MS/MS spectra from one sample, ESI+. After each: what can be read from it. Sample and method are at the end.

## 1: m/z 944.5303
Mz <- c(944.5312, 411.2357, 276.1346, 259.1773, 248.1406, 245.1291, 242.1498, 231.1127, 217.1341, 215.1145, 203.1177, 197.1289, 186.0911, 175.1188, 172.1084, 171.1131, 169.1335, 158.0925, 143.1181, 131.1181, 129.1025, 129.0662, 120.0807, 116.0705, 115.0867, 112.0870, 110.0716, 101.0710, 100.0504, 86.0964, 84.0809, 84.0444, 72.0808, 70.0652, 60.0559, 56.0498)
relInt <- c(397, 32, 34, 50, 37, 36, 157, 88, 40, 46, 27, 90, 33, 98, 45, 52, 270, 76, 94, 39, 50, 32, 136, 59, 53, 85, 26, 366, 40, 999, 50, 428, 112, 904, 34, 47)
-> Best ion formula, uncertain: C43H70N13O11+. Confidence 0.69. Elutes at 246 s.
Assigned peaks: 944.5312 precursor | 259.1773 C11H23N4O3+ | 242.1498 C11H20N3O3+ | 231.1127 C13H15N2O2+ | 217.1341 C13H17N2O+ | 215.1145 C8H15N4O3+ | 197.1289 C10H17N2O2+ | 175.1188 C6H15N4O2+ | 172.1084 C7H14N3O2+ | 171.1131 C8H15N2O2+ | 169.1335 C9H17N2O+ | 158.0925 C6H12N3O2+ | 143.1181 C7H15N2O+ | 129.1025 C6H13N2O+ | 120.0807 C8H10N+ | 116.0705 C5H10NO2+ | 115.0867 C5H11N2O+ | 112.0870 C5H10N3+ | 101.0710 C4H9N2O+ | 86.0964 C5H12N+ | 84.0809 C5H10N+ | 84.0444 C4H6NO+ | 72.0808 C4H10N+ | 70.0652 C4H8N+ | 56.0498 C3H6N+

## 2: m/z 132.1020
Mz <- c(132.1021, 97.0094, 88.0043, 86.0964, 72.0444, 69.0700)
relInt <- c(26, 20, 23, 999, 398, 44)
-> [M+H]+ of C6H13NO2; a weak lead is Leucine, CC(C)CC(N)C(=O)O or something close to it. Likely class: Carboxylic acids and derivatives. Confidence 0.68. Elutes at 246 s.
Assigned peaks: 132.1021 precursor | 86.0964 C5H12N+ (CH2O2 lost) | 72.0444 C3H6NO+ (C3H8O lost) | 69.0700 C5H9+ (CH5NO2 lost)
Candidates for C6H13NO2 [M+H]+, with the chance of each: Leucine, CC(C)CC(N)C(=O)O, p=68% | Isoleucine, CCC(C)C(N)C(=O)O, p=4% | none of these, p=28%

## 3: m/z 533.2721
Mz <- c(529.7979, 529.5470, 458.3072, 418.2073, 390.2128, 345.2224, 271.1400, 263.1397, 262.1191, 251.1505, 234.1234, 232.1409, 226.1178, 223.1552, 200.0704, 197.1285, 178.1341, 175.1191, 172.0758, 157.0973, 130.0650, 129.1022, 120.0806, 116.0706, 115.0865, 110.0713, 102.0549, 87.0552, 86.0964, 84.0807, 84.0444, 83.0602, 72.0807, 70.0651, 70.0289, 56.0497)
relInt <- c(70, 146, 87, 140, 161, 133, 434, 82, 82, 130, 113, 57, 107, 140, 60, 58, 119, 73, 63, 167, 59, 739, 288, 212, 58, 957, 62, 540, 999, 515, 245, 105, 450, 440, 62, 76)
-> C25H37N6O7+; most likely C25H36N6O7 as [M+H]+. No structure assigned. A better scan would help confirm this. Confidence 0.84. Elutes at 248 s.
Assigned peaks: 418.2073 C20H28N5O5+ (C5H9NO2 lost) | 390.2128 C19H28N5O4+ (C6H9NO3 lost) | 271.1400 C11H19N4O4+ | 263.1397 C14H19N2O3+ | 262.1191 C13H16N3O3+ | 251.1505 C12H19N4O2+ | 234.1234 C12H16N3O2+ | 232.1409 C8H18N5O3+ | 226.1178 C10H16N3O3+ | 223.1552 C11H19N4O+ | 200.0704 C12H10NO2+ | 197.1285 C10H17N2O2+ | 178.1341 C10H16N3+ | 175.1191 C6H15N4O2+ | 172.0758 C11H10NO+ | 157.0973 C7H13N2O2+ | 130.0650 C9H8N+ | 129.1022 C6H13N2O+ | 120.0806 C8H10N+ | 116.0706 C5H10NO2+ | 115.0865 C5H11N2O+ | 110.0713 C5H8N3+ | 102.0549 C4H8NO2+ | 87.0552 C3H7N2O+ | 86.0964 C5H12N+ | 84.0807 C5H10N+ | 84.0444 C4H6NO+ | 83.0602 C4H7N2+ | 72.0807 C4H10N+ | 70.0651 C4H8N+ | 70.0289 C3H4NO+ | 56.0497 C3H6N+
Candidates for C25H36N6O7 [M+H]+, with the chance of each: CC(C)C(NC(=O)CN)C(=O)NC(CC(N)=O)C(=O)NC(Cc1ccccc1)C(=O)N1CCCC1C(=O)O, p=45% | none of these, p=55%

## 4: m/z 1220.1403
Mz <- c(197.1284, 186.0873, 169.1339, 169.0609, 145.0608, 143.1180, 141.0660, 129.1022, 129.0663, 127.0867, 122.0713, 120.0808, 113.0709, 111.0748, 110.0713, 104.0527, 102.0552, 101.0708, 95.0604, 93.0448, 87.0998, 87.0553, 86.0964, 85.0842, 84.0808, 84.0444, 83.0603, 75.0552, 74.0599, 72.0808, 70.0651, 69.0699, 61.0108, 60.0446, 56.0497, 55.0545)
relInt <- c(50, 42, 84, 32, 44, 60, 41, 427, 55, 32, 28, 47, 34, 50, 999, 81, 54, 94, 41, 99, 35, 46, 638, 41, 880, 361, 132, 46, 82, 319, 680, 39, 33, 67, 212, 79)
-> Small ions: 169.1339 C9H17N2O+, 143.1180 C7H15N2O+, 129.1022 C6H13N2O+, 129.0663 C5H9N2O2+, 110.0713 C5H8N3+, 102.0552 C4H8NO2+, 101.0708 C4H9N2O+, 93.0448 C5H5N2+, 86.0964 C5H12N+, 84.0808 C5H10N+, 84.0444 C4H6NO+, 83.0603 C4H7N2+, 74.0599 C3H8NO+, 72.0808 C4H10N+, 70.0651 C4H8N+, 60.0446 C2H6NO+, 56.0497 C3H6N+, 55.0545 C4H7+. Elutes at 249 s.

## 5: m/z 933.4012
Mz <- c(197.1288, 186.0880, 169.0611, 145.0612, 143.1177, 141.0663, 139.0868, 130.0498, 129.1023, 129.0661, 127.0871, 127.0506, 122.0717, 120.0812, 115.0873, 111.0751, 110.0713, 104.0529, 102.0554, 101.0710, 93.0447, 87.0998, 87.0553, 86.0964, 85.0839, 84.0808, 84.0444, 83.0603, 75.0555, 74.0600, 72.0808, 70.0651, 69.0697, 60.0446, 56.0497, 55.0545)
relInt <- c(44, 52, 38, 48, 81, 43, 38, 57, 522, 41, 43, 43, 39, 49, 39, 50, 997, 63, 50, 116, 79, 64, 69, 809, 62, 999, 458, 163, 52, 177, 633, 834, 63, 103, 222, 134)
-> Small ions: 143.1177 C7H15N2O+, 130.0498 C5H8NO3+, 129.1023 C6H13N2O+, 110.0713 C5H8N3+, 101.0710 C4H9N2O+, 93.0447 C5H5N2+, 87.0553 C3H7N2O+, 86.0964 C5H12N+, 84.0808 C5H10N+, 84.0444 C4H6NO+, 83.0603 C4H7N2+, 75.0555 C2H7N2O+, 74.0600 C3H8NO+, 72.0808 C4H10N+, 70.0651 C4H8N+, 69.0697 C5H9+, 60.0446 C2H6NO+, 56.0497 C3H6N+, 55.0545 C4H7+. Elutes at 250 s.

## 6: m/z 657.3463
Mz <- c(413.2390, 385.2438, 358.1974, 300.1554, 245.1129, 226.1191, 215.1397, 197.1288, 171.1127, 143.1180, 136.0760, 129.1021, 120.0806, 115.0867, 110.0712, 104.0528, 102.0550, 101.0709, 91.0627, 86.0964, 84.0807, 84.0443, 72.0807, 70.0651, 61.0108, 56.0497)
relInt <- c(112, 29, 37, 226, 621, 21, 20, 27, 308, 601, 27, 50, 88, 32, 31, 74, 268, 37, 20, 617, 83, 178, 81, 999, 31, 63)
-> Best ion formula, uncertain: C29H49N6O11+. Confidence 0.58. Elutes at 250 s.
Assigned peaks: 300.1554 C13H22N3O5+ | 245.1129 C10H17N2O5+ | 171.1127 C8H15N2O2+ | 143.1180 C7H15N2O+ | 129.1021 C6H13N2O+ | 120.0806 C8H10N+ | 102.0550 C4H8NO2+ | 86.0964 C5H12N+ | 84.0807 C5H10N+ | 84.0443 C4H6NO+ | 72.0807 C4H10N+ | 70.0651 C4H8N+ | 56.0497 C3H6N+

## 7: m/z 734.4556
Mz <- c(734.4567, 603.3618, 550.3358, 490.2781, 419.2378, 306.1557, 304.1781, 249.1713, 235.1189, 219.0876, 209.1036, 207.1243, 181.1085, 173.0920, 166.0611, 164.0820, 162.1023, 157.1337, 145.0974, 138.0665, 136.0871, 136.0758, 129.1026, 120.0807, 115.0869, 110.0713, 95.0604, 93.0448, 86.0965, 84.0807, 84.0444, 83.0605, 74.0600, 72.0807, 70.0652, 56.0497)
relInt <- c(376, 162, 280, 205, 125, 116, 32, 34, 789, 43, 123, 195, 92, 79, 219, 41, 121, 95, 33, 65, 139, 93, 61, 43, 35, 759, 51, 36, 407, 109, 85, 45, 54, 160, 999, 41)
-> C35H60N9O8+; most likely C35H59N9O8 as [M+H]+. No structure assigned. Likely class: Polypeptides. Confidence 0.83. Elutes at 251 s.
Assigned peaks: 734.4567 precursor | 490.2781 C23H36N7O5+ | 235.1189 C11H15N4O2+ | 219.0876 C10H11N4O2+ | 209.1036 C9H13N4O2+ | 207.1243 C10H15N4O+ | 181.1085 C8H13N4O+ | 173.0920 C7H13N2O3+ | 166.0611 C7H8N3O2+ | 164.0820 C8H10N3O+ | 162.1023 C9H12N3+ | 157.1337 C8H17N2O+ | 138.0665 C6H8N3O+ | 136.0871 C7H10N3+ | 136.0758 C8H10NO+ | 129.1026 C6H13N2O+ | 120.0807 C8H10N+ | 110.0713 C5H8N3+ | 95.0604 C5H7N2+ | 86.0965 C5H12N+ | 84.0807 C5H10N+ | 84.0444 C4H6NO+ | 83.0605 C4H7N2+ | 74.0600 C3H8NO+ | 72.0807 C4H10N+ | 70.0652 C4H8N+ | 56.0497 C3H6N+

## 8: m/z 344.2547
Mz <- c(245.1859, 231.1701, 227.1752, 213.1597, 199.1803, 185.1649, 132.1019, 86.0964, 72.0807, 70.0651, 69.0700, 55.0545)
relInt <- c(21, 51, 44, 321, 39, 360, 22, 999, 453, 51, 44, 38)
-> [M+H]+ of C17H33N3O4; a weak lead is Val-Leu-Ile, CCC(C)C(NC(=O)C(CC(C)C)NC(=O)C(N)C(C)C)C(=O)O or something close to it. Likely class: Polypeptides. Confidence 0.52. Elutes at 251 s.
Assigned peaks: 231.1701 C11H23N2O3+ (C6H11NO lost) | 227.1752 C12H23N2O2+ (C5H11NO2 lost) | 213.1597 C11H21N2O2+ (C6H13NO2 lost) | 185.1649 C10H21N2O+ (C7H13NO3 lost) | 86.0964 C5H12N+ | 72.0807 C4H10N+ | 70.0651 C4H8N+ | 69.0700 C5H9+
Candidates for C17H33N3O4 [M+H]+, with the chance of each: Val-Ile-Ile, CCC(C)C(NC(=O)C(NC(=O)C(N)C(C)C)C(C)CC)C(=O)O, p=6% | Val-Ile-Leu, CCC(C)C(NC(=O)C(N)C(C)C)C(=O)NC(CC(C)C)C(=O)O, p=4% | Val-Leu-Ile, CCC(C)C(NC(=O)C(CC(C)C)NC(=O)C(N)C(C)C)C(=O)O, p=3% | none of these, p=87%

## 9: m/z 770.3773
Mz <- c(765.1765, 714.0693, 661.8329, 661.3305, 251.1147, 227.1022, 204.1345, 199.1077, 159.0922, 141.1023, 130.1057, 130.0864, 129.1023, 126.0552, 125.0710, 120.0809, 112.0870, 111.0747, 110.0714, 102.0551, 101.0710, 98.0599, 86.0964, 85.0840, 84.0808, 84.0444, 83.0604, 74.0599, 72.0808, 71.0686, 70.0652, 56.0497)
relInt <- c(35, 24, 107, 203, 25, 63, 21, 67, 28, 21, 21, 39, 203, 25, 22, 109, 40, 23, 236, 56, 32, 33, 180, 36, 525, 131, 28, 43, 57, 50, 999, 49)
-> Small ions: 129.1023 C6H13N2O+, 120.0809 C8H10N+, 110.0714 C5H8N3+, 102.0551 C4H8NO2+, 86.0964 C5H12N+, 84.0808 C5H10N+, 84.0444 C4H6NO+, 72.0808 C4H10N+, 70.0652 C4H8N+. Elutes at 252 s.

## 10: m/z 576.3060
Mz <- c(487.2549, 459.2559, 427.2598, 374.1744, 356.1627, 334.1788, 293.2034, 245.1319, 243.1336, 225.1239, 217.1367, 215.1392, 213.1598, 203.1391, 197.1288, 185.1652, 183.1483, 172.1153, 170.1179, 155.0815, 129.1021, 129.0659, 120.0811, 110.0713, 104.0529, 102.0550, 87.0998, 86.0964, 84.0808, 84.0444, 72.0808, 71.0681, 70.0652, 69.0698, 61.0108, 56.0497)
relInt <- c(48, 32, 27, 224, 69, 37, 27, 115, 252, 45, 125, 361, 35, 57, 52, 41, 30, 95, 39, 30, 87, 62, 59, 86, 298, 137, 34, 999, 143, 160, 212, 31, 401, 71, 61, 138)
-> Best ion formula, uncertain: C25H46N5O8S+. Confidence 0.75. Elutes at 252 s.
Assigned peaks: 374.1744 C16H28N3O5S+ | 356.1627 C16H26N3O4S+ | 243.1336 C11H19N2O4+ | 225.1239 C11H17N2O3+ | 217.1367 C10H21N2OS+ | 215.1392 C10H19N2O3+ | 203.1391 C9H19N2O3+ | 197.1288 C10H17N2O2+ | 185.1652 C10H21N2O+ | 172.1153 C9H18NS+ | 129.1021 C6H13N2O+ | 129.0659 C5H9N2O2+ | 120.0811 C8H10N+ | 110.0713 C5H8N3+ | 104.0529 C4H10NS+ | 102.0550 C4H8NO2+ | 86.0964 C5H12N+ | 84.0808 C5H10N+ | 84.0444 C4H6NO+ | 72.0808 C4H10N+ | 70.0652 C4H8N+ | 69.0698 C5H9+ | 61.0108 C2H5S+ | 56.0497 C3H6N+

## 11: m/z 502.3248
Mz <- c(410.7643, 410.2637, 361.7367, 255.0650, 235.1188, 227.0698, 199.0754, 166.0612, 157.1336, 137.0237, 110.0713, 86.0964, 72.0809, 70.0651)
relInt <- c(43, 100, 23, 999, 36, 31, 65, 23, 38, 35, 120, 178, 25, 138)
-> C23H44N5O7+; most likely C23H43N5O7 as [M+H]+. No structure assigned. A better scan would help confirm this. Confidence 0.73. Elutes at 252 s.
Assigned peaks: 410.2637 C21H36N3O5+ (C2H8N2O2 lost) | 255.0650 C15H11O4+ | 199.0754 C13H11O2+ | 110.0713 C5H8N3+ | 86.0964 C5H12N+ | 70.0651 C4H8N+

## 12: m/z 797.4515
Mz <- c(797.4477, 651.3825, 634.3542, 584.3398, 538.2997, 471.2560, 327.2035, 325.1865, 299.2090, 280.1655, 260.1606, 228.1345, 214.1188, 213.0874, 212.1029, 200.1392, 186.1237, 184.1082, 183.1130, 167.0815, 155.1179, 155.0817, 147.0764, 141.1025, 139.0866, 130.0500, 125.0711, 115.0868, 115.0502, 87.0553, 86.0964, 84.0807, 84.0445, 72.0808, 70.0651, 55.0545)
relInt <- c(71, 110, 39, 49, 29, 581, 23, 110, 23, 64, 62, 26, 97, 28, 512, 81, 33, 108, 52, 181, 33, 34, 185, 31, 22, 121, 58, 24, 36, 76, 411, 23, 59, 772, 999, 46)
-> C35H61N10O11+; most likely C35H60N10O11 as [M+H]+. No structure assigned. Confidence 0.76. Elutes at 253 s.
Assigned peaks: 797.4477 precursor | 651.3825 C30H51N8O8+ (C5H10N2O3 lost) | 584.3398 C26H46N7O8+ | 280.1655 C14H22N3O3+ | 260.1606 C11H22N3O4+ | 214.1188 C9H16N3O3+ | 212.1029 C9H14N3O3+ | 200.1392 C9H18N3O2+ | 184.1082 C8H14N3O2+ | 183.1130 C9H15N2O2+ | 167.0815 C8H11N2O2+ | 147.0764 C5H11N2O3+ | 130.0500 C5H8NO3+ | 125.0711 C6H9N2O+ | 87.0553 C3H7N2O+ | 86.0964 C5H12N+ | 84.0445 C4H6NO+ | 72.0808 C4H10N+ | 70.0651 C4H8N+ | 55.0545 C4H7+

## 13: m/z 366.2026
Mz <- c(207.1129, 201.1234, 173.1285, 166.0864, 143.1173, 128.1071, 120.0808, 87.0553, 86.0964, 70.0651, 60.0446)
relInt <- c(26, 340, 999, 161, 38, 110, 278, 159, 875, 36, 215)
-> [M+H]+ of C18H27N3O5; a weak lead is Ser-Leu-Phe, CC(C)CC(NC(=O)C(N)CO)C(=O)NC(Cc1ccccc1)C(=O)O or something close to it. Confidence 0.53. Elutes at 254 s.
Assigned peaks: 201.1234 C9H17N2O3+ (C9H11NO2 lost) | 173.1285 C8H17N2O2+ (C10H11NO3 lost) | 166.0864 C9H12NO2+ | 128.1071 C7H14NO+ | 120.0808 C8H10N+ | 87.0553 C3H7N2O+ | 86.0964 C5H12N+ | 60.0446 C2H6NO+
Candidates for C18H27N3O5 [M+H]+, with the chance of each: Ser-Leu-Phe, CC(C)CC(NC(=O)C(N)CO)C(=O)NC(Cc1ccccc1)C(=O)O, p=26% | Ser-Ile-Phe, CCC(C)C(NC(=O)C(N)CO)C(=O)NC(Cc1ccccc1)C(=O)O, p=7% | none of these, p=67%

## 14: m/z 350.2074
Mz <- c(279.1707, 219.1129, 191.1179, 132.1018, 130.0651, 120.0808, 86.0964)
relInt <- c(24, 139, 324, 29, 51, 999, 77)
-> [M+H]+ of C18H27N3O4; a weak lead is Ala-Phe-Ile, CCC(C)C(NC(=O)C(Cc1ccccc1)NC(=O)C(C)N)C(=O)O or something close to it. Confidence 0.52. Elutes at 254 s.
Assigned peaks: 219.1129 C12H15N2O2+ (C6H13NO2 lost) | 191.1179 C11H15N2O+ (C7H13NO3 lost) | 130.0651 C9H8N+ | 120.0808 C8H10N+ | 86.0964 C5H12N+
Candidates for C18H27N3O4 [M+H]+, with the chance of each: Ala-Phe-Leu, CC(C)CC(NC(=O)C(Cc1ccccc1)NC(=O)C(C)N)C(=O)O, p=16% | Ala-Phe-Ile, CCC(C)C(NC(=O)C(Cc1ccccc1)NC(=O)C(C)N)C(=O)O, p=12% | none of these, p=72%

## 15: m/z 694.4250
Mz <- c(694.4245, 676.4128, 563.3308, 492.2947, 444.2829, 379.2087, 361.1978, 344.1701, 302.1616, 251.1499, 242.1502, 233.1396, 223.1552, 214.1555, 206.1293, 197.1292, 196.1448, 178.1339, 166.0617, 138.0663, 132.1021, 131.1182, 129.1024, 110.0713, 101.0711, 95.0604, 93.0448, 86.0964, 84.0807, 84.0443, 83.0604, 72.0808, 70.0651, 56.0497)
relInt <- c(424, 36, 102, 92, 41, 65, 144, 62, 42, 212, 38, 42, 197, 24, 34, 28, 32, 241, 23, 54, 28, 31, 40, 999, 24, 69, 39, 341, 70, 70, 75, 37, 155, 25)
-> C32H56N9O8+; most likely C32H55N9O8 as [M+H]+. No structure assigned. Confidence 0.90. Elutes at 254 s.
Assigned peaks: 694.4245 precursor | 344.1701 C16H26NO7+ | 302.1616 C15H20N5O2+ | 233.1396 C12H17N4O+ | 223.1552 C11H19N4O+ | 178.1339 C10H16N3+ | 138.0663 C6H8N3O+ | 129.1024 C6H13N2O+ | 110.0713 C5H8N3+ | 95.0604 C5H7N2+ | 86.0964 C5H12N+ | 84.0807 C5H10N+ | 84.0443 C4H6NO+ | 83.0604 C4H7N2+ | 70.0651 C4H8N+

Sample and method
Source: Mus musculus
Acquired on: Q Exactive
Preparation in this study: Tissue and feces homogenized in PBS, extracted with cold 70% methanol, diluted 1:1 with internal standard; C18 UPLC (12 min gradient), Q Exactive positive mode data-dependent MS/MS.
Sample metadata: extract: 70% methanol; material: ileum
Data set: BAAT knockout mouse metabolome
